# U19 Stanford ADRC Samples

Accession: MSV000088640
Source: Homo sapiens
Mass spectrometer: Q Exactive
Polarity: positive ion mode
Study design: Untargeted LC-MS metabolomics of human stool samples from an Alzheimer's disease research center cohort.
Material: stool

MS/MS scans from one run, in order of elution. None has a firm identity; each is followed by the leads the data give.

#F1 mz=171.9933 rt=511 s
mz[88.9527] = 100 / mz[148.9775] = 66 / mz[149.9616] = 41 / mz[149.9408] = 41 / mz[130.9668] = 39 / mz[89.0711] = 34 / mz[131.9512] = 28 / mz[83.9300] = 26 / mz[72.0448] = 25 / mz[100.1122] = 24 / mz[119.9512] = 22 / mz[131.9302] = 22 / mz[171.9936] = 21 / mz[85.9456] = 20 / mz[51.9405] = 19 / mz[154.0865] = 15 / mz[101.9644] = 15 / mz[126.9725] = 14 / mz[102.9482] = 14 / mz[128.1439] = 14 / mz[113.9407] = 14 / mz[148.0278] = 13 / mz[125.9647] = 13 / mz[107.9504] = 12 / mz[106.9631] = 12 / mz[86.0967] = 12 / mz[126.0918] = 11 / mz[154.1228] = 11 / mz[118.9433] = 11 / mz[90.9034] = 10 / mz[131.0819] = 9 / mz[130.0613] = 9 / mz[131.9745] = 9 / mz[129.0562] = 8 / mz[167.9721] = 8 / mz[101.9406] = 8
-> Reads as inorganic or metal-containing ion.

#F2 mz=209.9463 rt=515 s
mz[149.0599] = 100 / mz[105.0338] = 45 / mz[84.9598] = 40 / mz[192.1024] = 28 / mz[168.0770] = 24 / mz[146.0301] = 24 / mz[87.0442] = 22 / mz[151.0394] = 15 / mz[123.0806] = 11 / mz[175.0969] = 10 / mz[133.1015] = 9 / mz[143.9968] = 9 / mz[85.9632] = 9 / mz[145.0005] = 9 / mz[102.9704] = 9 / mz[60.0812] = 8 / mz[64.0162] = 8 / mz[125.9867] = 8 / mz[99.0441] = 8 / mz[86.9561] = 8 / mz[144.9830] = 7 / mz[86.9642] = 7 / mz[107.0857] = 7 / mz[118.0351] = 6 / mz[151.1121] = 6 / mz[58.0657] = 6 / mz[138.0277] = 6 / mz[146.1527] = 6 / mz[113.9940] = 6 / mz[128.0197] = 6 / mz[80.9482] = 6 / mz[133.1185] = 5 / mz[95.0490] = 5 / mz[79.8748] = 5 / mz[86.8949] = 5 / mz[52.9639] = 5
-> No confident match or formula.

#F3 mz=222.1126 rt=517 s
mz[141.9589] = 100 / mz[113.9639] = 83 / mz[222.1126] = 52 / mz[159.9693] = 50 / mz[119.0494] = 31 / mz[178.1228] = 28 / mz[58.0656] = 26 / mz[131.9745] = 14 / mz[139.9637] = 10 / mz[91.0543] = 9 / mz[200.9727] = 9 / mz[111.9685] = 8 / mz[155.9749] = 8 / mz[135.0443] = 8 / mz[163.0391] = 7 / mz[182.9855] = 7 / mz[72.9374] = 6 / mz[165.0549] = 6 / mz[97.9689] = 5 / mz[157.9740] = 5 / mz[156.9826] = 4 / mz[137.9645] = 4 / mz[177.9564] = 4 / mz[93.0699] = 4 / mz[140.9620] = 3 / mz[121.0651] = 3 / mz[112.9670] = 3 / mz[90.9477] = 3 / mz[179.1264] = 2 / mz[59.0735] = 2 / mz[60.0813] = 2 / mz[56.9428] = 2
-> Best ion formula, uncertain: C12H16NO3+. Some main peaks are unassigned, so the spectrum may be mixed.

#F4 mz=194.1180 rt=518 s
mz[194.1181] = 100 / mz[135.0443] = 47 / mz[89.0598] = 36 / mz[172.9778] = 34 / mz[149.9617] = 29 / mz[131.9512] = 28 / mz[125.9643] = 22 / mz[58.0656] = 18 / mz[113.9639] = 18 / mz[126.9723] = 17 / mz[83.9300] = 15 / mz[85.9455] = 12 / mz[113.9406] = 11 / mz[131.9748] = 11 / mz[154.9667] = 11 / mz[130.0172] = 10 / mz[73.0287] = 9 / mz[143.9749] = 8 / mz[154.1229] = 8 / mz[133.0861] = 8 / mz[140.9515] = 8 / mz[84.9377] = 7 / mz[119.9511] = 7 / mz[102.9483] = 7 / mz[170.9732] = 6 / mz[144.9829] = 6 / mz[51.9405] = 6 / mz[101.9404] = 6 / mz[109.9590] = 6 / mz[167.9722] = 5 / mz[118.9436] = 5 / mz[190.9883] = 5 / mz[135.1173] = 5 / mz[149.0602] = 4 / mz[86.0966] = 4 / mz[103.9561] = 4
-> Best ion formula, uncertain: C11H16NO2+. This scan alone may not settle the call. Some main peaks are unassigned, so the spectrum may be mixed.

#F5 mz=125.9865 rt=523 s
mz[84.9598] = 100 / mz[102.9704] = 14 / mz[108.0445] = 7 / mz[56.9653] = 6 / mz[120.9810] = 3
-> Probably not a sample metabolite as such: calcium adduct ion, CaC3H4NO2+.

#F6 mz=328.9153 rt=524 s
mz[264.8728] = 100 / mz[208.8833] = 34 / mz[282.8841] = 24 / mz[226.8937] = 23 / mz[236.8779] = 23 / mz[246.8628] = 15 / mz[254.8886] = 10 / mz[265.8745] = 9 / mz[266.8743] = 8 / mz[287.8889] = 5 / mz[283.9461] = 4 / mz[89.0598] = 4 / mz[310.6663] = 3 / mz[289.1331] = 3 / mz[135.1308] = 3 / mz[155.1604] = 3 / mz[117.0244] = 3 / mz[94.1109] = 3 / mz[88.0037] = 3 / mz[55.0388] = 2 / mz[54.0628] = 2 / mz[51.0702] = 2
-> Reads as inorganic or metal-containing ion.

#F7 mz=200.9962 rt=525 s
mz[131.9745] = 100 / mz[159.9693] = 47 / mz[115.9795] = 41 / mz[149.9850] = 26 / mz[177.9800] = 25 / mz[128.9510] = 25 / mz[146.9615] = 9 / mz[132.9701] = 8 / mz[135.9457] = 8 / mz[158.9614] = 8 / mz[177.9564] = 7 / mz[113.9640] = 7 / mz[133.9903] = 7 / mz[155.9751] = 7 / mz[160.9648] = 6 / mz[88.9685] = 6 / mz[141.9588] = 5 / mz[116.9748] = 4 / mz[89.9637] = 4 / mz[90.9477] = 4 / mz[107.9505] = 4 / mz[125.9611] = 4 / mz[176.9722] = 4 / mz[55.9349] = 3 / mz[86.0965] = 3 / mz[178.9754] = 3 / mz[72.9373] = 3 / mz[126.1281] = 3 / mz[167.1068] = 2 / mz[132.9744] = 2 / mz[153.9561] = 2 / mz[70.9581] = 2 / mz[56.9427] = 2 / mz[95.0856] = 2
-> Reads as inorganic or metal-containing ion.

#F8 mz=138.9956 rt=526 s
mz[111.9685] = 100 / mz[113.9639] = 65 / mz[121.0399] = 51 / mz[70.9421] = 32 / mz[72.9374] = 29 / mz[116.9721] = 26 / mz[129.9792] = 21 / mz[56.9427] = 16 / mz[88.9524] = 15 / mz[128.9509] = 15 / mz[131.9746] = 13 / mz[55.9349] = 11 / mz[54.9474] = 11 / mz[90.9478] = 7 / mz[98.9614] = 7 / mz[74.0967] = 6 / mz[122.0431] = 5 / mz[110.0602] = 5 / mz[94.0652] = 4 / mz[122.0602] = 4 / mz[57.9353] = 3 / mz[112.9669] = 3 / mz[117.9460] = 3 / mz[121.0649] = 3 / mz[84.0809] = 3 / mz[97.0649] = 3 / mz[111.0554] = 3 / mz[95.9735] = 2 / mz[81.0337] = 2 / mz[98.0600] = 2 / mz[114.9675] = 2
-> Reads as inorganic or metal-containing ion.
